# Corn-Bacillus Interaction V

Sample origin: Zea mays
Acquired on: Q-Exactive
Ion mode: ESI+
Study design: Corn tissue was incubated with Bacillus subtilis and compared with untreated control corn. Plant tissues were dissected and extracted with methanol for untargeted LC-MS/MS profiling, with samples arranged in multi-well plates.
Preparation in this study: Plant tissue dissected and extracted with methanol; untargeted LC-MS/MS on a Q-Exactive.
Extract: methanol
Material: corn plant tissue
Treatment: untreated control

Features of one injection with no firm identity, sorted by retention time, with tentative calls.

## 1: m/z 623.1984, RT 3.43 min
strong (>30%): 445.1129 [C22H21O10+] 427.1025 [C22H19O9+] 409.0919 381.0971 [C21H17O7+] 353.1023 [C20H17O6+] 313.0700 [C17H13O6+]
medium (5-30%): 428.1059 410.0953 343.0816 [C18H15O7+] 85.0285 [C4H5O2+]
What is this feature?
C29H35O15+; most likely C29H34O15 as [M+H]+. No structure assigned.

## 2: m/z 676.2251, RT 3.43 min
strong (>30%): 413.0867 [C21H17O9+] 186.1125 [C9H16NO3+]
medium (5-30%): 468.1291 [C24H22NO9+] 395.0760 [C21H15O8+] 329.0652 [C17H13O7+] 327.0497 [C17H11O7+] 299.0544 [C16H11O6+] 174.1127 [C8H16NO3+] 140.1070 [C8H14NO+] 128.1071 [C7H14NO+]
Annotation?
Best ion formula, uncertain: C32H38NO15+.

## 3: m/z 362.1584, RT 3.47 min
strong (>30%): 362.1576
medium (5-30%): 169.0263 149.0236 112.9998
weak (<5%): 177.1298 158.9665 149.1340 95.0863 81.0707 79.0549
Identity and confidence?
Small ions: 79.0549 C6H7+. Tentative formulas, best first: C12H29NO9P+, score 0.17.

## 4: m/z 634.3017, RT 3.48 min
strong (>30%): 487.2477 [C23H39N2O7S+] 469.2362 [C23H37N2O6S+] 366.2111 179.0489
medium (5-30%): 488.2508 357.1533 348.2052 [C19H28N2O4+•] 162.0242 [C8H6N2S+•] 147.0458 76.0224 [C2H6NS+]
Which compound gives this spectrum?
C28H48N3O11S+; most likely C28H47N3O11S as [M+H]+. No structure assigned. Likely class: Carboxylic acids and derivatives.

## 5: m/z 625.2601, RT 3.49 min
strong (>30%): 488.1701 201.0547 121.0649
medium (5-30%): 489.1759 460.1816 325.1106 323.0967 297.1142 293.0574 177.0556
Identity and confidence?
Small ions: 121.0649 C8H9O+.

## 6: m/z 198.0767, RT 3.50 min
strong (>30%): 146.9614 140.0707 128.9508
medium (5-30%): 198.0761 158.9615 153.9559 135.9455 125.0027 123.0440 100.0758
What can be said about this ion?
Best ion formula, uncertain: C9H12NO4+. This spectrum alone may not be enough to confirm it. Some main peaks are unassigned, so the spectrum may be mixed.

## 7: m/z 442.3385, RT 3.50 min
strong (>30%): 175.1329 [C9H19O3+] 117.0911 [C6H13O2+]
medium (5-30%): 425.3187 233.1755 [C12H25O4+] 232.9316 133.0662 118.0955 115.0764 [C6H11O2+]
weak (<5%): 176.1383 89.0604
Best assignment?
Tentatively PPG (7), CC(O)COC(C)COC(C)COC(C)COC(C)COC(C)COC(C)CO or a related isomer (C21H44O8, [M+NH4]+). This ion alone may not settle the call.

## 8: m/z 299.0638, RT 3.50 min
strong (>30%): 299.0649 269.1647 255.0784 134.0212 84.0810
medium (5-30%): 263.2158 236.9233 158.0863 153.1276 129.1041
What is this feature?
Small ions: 84.0810 C5H10N+.

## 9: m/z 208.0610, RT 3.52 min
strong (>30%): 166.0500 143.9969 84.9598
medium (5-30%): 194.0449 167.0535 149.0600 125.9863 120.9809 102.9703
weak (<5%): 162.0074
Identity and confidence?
Probably not a sample metabolite as such: calcium adduct ion, CaC4H14N3O4+.

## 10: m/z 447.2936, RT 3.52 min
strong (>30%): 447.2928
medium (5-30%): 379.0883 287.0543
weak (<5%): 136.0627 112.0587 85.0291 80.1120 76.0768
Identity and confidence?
Ion formula C21H44NaO8+; adduct and structure open. This ion alone may not settle the call.

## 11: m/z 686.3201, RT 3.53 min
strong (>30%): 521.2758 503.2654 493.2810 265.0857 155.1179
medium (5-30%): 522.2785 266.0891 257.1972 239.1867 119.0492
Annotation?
Small ions: 155.1179 C8H15N2O+. Tentative formulas, best first: C38H48N5O3S2+, score 0.15.

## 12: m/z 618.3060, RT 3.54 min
strong (>30%): 471.2513 454.2455 453.2421 [C23H37N2O5S+] 293.2104 [C18H29O3+]
medium (5-30%): 368.2334 350.2153 [C20H32NO2S+] 285.1302 275.2030 231.0478 [C13H11O2S+] 145.0619
Best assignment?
Best ion formula, uncertain: C28H48N3O10S+.
Possible structures for C28H47N3O10S [M+H]+ (probability): CCCCCC(O)C(C=CC(=O)CCCCCCCC(=O)O)SCC(NC(=O)CCC(N)C(=O)O)C(=O)NCC(=O)O (in silico) (13%) | none of these (87%)

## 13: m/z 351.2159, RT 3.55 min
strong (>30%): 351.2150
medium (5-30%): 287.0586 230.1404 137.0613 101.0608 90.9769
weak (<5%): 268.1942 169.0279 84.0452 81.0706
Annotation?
Best ion formula, uncertain: C18H32NaO5+. This ion alone may not settle the call.

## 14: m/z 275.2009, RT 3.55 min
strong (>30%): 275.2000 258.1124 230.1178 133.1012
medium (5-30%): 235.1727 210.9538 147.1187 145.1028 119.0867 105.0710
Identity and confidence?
Ion formula C18H27O2+; adduct and structure open. This scan alone may not settle the call. Some main peaks are unassigned, so the spectrum may be mixed.

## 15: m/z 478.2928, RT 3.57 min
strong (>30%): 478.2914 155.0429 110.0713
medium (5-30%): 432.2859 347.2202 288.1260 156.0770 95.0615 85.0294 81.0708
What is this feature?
Small ions: 156.0770 C6H10N3O2+, 110.0713 C5H8N3+.

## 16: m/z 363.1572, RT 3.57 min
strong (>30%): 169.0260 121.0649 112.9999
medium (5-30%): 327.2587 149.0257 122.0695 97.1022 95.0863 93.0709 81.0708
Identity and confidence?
Small ions: 121.0649 C8H9O+, 95.0863 C7H11+.

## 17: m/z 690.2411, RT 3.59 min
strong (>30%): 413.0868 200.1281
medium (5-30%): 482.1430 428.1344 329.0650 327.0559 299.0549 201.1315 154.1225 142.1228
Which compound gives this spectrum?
Small ions: 154.1225 C9H16NO+, 142.1228 C8H16NO+.

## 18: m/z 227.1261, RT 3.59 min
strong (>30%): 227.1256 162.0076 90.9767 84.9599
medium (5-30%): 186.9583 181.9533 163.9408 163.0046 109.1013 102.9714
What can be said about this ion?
Best ion formula, uncertain: C10H20NaO4+. This spectrum alone may not be enough to confirm it. Some main peaks are unassigned, so the spectrum may be mixed.

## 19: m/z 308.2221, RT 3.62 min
strong (>30%): 308.2215 [C18H30NO3+ (precursor)]
medium (5-30%): 276.2012 131.0863 [C10H11+] 123.0816 121.1022 [C9H13+] 107.0867 105.0710 95.0499 [C6H7O+] 93.0709 [C7H9+] 81.0707 [C6H9+]
What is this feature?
Ion formula C18H30NO3+; adduct and structure open.

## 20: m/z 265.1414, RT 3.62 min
strong (>30%): 265.1409 [C13H22NaO4+ (precursor)]
medium (5-30%): 87.0442 [C4H7O2+]
weak (<5%): 251.0721 231.8449 220.9090 207.1378 [C13H19O2+ (H3NaO2 lost)] 166.0509 165.2164 151.9823 87.0394
Identity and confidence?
C13H22NaO4+; most likely C13H22O4 as [M+Na]+. No structure assigned. This ion alone may not settle the call.

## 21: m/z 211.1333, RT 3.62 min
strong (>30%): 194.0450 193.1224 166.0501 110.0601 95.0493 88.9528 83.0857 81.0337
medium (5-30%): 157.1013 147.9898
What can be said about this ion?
Ion formula C12H19O3+; adduct and structure open.

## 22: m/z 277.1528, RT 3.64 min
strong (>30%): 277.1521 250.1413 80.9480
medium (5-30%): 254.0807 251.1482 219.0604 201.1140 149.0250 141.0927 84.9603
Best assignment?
Neutral losses: HCN to 250.1413.

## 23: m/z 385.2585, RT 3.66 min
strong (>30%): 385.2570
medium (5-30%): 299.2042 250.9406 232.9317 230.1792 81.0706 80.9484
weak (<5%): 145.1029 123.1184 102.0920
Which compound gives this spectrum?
Ion formula C21H37O6+; adduct and structure open. This scan alone may not settle the call.

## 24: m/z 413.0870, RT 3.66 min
strong (>30%): 371.0401 [C18H11O9+ (C3H6 lost)] 327.0494 [C17H11O7+ (C4H6O2 lost)]
medium (5-30%): 395.0757 [C21H15O8+ (H2O lost)] 372.0504 328.0529 275.2036 258.1732 90.9774 90.0559 81.0705 [C6H9+]
Best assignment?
C21H17O9+; most likely C21H16O9 as [M+H]+. No structure assigned. This scan alone may not settle the call.

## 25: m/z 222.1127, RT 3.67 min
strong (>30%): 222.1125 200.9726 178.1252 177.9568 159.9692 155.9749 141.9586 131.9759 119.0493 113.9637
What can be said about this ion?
Best ion formula, uncertain: C12H16NO3+. This scan alone may not settle the call. Some main peaks are unassigned, so the spectrum may be mixed.

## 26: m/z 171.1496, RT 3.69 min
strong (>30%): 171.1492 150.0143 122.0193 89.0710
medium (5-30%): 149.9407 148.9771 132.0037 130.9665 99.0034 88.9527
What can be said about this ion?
Best ion formula, uncertain: C9H19N2O+. This spectrum alone may not be enough to confirm it. Some main peaks are unassigned, so the spectrum may be mixed.

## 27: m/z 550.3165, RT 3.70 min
strong (>30%): 184.0734 [C5H15NO4P+]
medium (5-30%): 550.3248 438.3291 185.0795 104.1069 [C5H14NO+] 95.0867 86.0967 [C5H12N+]
weak (<5%): 310.2040 125.0008 81.0706
Which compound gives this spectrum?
C26H49NO9P+; most likely C26H48NO9P as [M+H]+. No structure assigned. Likely class: Glycerophospholipids.

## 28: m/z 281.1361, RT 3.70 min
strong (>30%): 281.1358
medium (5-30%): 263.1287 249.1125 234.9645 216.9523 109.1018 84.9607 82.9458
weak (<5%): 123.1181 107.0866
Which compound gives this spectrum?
Best ion formula, uncertain: C13H22NaO5+. This scan alone may not settle the call.

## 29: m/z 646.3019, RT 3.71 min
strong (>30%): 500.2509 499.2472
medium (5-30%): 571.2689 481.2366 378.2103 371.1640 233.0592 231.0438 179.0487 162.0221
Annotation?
Neutral losses: C2H5NO2 to 571.2689.

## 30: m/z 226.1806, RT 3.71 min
strong (>30%): 226.1804 [C13H24NO2+ (precursor)] 180.1748 [C12H22N+ (CH2O2 lost)] 162.0075 84.9598
medium (5-30%): 163.1481 [C12H19+ (CH5NO2 lost)] 143.9969 107.0856 [C8H11+] 95.0855 [C7H11+] 83.0857 [C6H11+] 81.0701 [C6H9+]
What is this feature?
Best ion formula, uncertain: C13H24NO2+.

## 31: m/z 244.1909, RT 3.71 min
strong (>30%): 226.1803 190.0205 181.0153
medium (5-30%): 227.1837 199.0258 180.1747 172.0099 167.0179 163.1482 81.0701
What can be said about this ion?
Likely N-Undecanoylglycine, CCCCCCCCCCC(=O)NCC(=O)O or a close isomer (C13H25NO3, [M+H]+). Some main peaks are unassigned, so the spectrum may be mixed.

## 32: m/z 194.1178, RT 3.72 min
strong (>30%): 194.1176 [C11H16NO2+ (precursor)] 178.0500 135.0441 [C8H7O2+ (C3H9N lost)]
medium (5-30%): 166.0500 150.0551 [C8H8NO2+ (C3H8 lost)] 131.9743 113.9638 110.0601 [C6H8NO+ (C5H8O lost)] 95.0492 [C6H7O+ (C5H9NO lost)]
weak (<5%): 136.0475
Best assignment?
C11H16NO2+; most likely C11H15NO2 as [M+H]+. No structure assigned.

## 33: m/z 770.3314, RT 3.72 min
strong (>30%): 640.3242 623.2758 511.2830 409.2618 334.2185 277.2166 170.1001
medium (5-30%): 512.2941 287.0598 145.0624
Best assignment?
Unknown.

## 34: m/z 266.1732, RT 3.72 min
strong (>30%): 266.1725 [C13H25NNaO3+ (precursor)] 137.0598 [C8H9O2+]
medium (5-30%): 249.1530 107.0864 [C8H11+] 87.0442 [C4H7O2+] 81.0706 [C6H9+]
weak (<5%): 212.0368 136.0637 97.1019 [C7H13+] 84.9606
What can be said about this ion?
Tentatively N-Undecanoylglycine, CCCCCCCCCCC(=O)NCC(=O)O or a related isomer (C13H25NO3, [M+Na]+). This ion alone may not settle the call.
